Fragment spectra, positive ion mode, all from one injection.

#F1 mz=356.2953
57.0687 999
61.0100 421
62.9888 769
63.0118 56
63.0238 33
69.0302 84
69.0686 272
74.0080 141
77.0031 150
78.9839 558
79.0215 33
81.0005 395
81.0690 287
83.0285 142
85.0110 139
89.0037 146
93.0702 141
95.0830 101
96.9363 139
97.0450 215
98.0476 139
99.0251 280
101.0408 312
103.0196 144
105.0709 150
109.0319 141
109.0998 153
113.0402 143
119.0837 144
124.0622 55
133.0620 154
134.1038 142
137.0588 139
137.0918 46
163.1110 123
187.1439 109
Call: Low-mass fragments fit 163.1110 C11H15O+, 109.0998 C8H13+, 93.0702 C7H9+, 81.0690 C6H9+, 69.0686 C5H9+, 57.0687 C4H9+. Formula: undetermined. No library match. Eluted at 35.9 min.

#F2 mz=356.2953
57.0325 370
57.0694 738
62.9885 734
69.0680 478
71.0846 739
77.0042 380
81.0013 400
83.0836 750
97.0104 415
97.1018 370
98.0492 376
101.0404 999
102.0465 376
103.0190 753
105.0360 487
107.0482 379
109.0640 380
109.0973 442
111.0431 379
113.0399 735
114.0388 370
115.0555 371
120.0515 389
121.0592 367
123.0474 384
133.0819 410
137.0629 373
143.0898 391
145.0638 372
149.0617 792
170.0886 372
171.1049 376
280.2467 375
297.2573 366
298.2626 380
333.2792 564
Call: Low-mass fragments fit 71.0846 C5H11+, 57.0694 C4H9+, 57.0325 C3H5O+. Formula: undetermined. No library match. Eluted at 35.9 min.

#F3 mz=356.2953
56.0565 233
57.0690 578 C4H9+
61.0122 229
62.9892 999 CH3OS+
63.0233 55 C5H3+
64.9852 155
69.0691 315 C5H9+
73.0262 159
77.0043 462 C2H5OS+
79.0541 476 C6H7+
81.0691 432 C6H9+
81.0931 44
86.0687 71
87.0261 187 C4H7S+
89.0045 231 C3H5OS+
91.0529 227 C7H7+
93.0669 45
95.0854 460 C7H11+
97.0619 157
98.0453 231
99.0250 686 C5H7S+
99.0647 165
101.0410 909 C5H9S+
101.0851 41
102.0410 244
109.0980 214
113.0636 41
115.0563 228 C6H11S+
116.0585 237
119.0521 78 C5H11OS+
123.0772 316
144.9564 232
149.0597 226
Call: Best ion formula, uncertain: C21H42NOS+. Estimated probability 0.57. Eluted at 35.9 min.

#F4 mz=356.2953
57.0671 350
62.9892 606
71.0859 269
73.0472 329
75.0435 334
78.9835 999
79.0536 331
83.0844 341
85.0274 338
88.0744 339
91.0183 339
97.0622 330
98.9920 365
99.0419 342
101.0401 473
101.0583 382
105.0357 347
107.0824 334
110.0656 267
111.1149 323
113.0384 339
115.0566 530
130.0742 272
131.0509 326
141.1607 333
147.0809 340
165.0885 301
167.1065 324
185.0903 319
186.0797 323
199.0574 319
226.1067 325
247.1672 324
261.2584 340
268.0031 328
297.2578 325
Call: Low-mass fragments fit 113.0384 C9H5+, 111.1149 C8H15+, 88.0744 C4H10NO+, 85.0274 C4H5O2+, 83.0844 C6H11+, 79.0536 C6H7+, 75.0435 C3H7O2+, 71.0859 C5H11+. Formula: undetermined. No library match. Eluted at 36.0 min.

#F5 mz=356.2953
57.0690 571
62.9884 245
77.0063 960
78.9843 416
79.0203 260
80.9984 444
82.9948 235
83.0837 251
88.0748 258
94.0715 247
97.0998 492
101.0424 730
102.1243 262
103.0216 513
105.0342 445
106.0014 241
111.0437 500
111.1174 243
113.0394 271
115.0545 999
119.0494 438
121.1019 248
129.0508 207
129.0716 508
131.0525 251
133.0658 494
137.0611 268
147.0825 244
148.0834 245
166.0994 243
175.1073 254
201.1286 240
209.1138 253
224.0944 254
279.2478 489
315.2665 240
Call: Low-mass fragments fit 111.0437 C6H7O2+, 97.0998 C7H13+, 88.0748 C4H10NO+, 57.0690 C4H9+. Formula: undetermined. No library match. Eluted at 36.1 min.

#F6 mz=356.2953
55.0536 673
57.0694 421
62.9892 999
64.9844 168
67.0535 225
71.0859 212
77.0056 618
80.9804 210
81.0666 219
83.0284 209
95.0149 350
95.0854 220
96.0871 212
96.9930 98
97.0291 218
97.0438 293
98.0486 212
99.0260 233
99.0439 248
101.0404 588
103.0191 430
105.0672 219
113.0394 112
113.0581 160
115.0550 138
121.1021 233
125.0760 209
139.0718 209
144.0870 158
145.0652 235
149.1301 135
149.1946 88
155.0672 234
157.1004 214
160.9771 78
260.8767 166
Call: Tentative formulas, best first: C21H42NOS+, score 0.51. Top candidate: [M+H]+ of C21H41NOS. Under C21H42NOS+: fragments: 101.0404 C5H9S+, 99.0260 C5H7S+, 95.0854 C7H11+, 77.0056 C2H5OS+, 71.0859 C5H11+, 67.0535 C5H7+, 62.9892 CH3OS+, 57.0694 C4H9+, 55.0536 C4H7+. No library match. Eluted at 36.1 min.

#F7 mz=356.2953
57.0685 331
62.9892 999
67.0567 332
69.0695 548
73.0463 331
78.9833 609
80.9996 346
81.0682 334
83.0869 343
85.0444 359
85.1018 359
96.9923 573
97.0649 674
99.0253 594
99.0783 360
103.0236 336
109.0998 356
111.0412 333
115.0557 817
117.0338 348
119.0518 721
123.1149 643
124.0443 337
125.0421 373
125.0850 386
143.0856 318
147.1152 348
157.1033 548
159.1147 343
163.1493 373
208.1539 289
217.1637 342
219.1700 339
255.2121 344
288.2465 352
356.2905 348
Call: Low-mass fragments fit 147.1152 C11H15+, 109.0998 C8H13+, 97.0649 C6H9O+, 69.0695 C5H9+, 57.0685 C4H9+. Tentative formulas, best first: C21H42NOS+, score 0.44. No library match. Eluted at 36.1 min.

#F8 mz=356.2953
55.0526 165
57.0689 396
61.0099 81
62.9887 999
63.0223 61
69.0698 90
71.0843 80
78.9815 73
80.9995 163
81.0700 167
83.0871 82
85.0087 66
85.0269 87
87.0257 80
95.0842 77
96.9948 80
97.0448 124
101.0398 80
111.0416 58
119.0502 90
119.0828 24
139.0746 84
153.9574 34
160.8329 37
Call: Low-mass fragments fit 95.0842 C7H11+, 85.0269 C4H5O2+, 81.0700 C6H9+, 71.0843 C5H11+, 69.0698 C5H9+, 63.0223 C5H3+, 57.0689 C4H9+. Tentative formulas, best first: C21H42NOS+, score 0.26. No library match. Eluted at 36.1 min.

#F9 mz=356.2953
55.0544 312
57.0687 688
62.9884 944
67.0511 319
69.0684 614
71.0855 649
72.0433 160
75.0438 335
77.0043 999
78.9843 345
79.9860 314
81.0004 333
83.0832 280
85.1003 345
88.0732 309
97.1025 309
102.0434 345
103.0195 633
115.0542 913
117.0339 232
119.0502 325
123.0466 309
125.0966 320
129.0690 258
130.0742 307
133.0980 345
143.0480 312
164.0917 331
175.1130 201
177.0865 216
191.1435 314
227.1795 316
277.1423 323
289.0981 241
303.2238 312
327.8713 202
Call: Tentative formulas, best first: C21H42NOS+, score 0.66. Top candidate: [M+H]+ of C21H41NOS. Under C21H42NOS+: fragment formulas: 227.1795 C14H27S+, 175.1130 C9H19OS+, 103.0195 C4H7OS+, 85.1003 C6H13+, 77.0043 C2H5OS+, 72.0433 C3H6NO+, 71.0855 C5H11+, 69.0684 C5H9+, 62.9884 CH3OS+, 57.0687 C4H9+, 55.0544 C4H7+. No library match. Eluted at 36.2 min.

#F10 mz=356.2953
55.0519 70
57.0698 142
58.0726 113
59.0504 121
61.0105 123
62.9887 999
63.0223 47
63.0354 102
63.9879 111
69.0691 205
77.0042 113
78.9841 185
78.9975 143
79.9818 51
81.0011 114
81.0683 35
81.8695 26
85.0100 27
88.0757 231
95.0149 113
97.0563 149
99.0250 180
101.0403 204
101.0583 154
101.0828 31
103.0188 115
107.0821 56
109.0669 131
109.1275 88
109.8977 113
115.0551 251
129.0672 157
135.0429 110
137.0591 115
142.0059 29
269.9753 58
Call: Tentative formulas, best first: C21H42NOS+, score 0.50. Top candidate: [M+H]+ of C21H41NOS. Under C21H42NOS+: assigned ions: 101.0403 C5H9S+, 99.0250 C5H7S+, 88.0757 C4H10NO+, 77.0042 C2H5OS+, 69.0691 C5H9+, 63.0223 C5H3+, 62.9887 CH3OS+, 61.0105 C2H5S+, 57.0698 C4H9+. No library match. Eluted at 36.2 min.

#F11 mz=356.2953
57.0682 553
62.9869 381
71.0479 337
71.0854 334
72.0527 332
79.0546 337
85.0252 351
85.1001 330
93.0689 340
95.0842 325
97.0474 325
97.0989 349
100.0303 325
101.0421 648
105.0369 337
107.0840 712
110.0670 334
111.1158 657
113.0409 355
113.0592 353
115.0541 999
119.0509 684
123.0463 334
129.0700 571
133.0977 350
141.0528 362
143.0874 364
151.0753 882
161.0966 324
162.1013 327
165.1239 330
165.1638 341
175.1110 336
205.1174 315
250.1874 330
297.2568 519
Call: Low-mass fragments fit 115.0541 C9H7+, 113.0592 C6H9O2+, 111.1158 C8H15+, 107.0840 C8H11+, 95.0842 C7H11+, 93.0689 C7H9+, 85.1001 C6H13+, 79.0546 C6H7+, 71.0854 C5H11+. Formula: undetermined. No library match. Eluted at 36.3 min.

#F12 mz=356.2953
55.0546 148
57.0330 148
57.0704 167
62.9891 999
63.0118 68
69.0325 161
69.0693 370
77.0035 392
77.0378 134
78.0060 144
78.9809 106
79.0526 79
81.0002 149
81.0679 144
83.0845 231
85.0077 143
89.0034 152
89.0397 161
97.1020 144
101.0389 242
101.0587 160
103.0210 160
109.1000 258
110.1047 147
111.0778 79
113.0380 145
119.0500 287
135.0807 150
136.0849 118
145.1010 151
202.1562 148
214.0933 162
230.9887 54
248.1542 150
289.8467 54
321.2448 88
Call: Low-mass fragments fit 113.0380 C9H5+, 109.1000 C8H13+, 83.0845 C6H11+, 77.0378 C6H5+, 69.0693 C5H9+, 57.0704 C4H9+, 57.0330 C3H5O+, 55.0546 C4H7+. Formula: undetermined. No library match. Eluted at 36.3 min.

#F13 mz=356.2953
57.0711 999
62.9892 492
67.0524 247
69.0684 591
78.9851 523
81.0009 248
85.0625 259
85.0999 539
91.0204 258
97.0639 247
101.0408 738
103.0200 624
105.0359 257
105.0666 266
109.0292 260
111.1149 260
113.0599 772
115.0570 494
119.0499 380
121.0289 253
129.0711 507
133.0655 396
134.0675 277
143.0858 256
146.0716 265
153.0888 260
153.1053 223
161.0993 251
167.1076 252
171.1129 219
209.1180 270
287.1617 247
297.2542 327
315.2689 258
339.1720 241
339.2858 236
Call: Low-mass fragments fit 111.1149 C8H15+, 85.0999 C6H13+, 69.0684 C5H9+. Formula: undetermined. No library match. Eluted at 36.4 min.

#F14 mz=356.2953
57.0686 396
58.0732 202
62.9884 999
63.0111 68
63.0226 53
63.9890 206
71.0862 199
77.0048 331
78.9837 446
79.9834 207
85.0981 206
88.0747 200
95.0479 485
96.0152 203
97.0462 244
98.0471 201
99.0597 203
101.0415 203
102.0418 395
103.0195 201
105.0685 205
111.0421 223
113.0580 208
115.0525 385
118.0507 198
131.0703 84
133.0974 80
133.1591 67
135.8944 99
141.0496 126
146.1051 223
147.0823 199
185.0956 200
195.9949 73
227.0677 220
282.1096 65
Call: Low-mass fragments fit 115.0525 C9H7+, 105.0685 C8H9+, 88.0747 C4H10NO+, 63.0226 C5H3+, 57.0686 C4H9+. Formula: undetermined. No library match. Eluted at 36.4 min.

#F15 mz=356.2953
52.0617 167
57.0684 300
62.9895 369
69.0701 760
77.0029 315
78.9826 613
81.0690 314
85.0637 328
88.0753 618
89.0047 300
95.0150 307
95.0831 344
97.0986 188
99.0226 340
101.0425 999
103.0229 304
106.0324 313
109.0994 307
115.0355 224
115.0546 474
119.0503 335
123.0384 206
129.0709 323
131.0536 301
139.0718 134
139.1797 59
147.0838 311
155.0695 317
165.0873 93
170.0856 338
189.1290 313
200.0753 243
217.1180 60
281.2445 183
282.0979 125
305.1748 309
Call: Low-mass fragments fit 155.0695 C8H11O3+, 88.0753 C4H10NO+, 81.0690 C6H9+, 69.0701 C5H9+, 57.0684 C4H9+. Formula: undetermined. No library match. Eluted at 36.5 min.

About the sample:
Species: Brachypodium distachyon
Mass spectrometer: 6520 Quadrupole Time-of-Flight LC/MS
Study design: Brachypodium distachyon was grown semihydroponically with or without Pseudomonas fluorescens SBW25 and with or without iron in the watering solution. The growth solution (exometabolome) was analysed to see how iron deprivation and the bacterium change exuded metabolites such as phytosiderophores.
Strain: Bd21 and SBW25
Material: plant growth solution
Project: Exometabolome of Brachypodium and rhizosphere Pseudomonas fluorescens with and without Fe
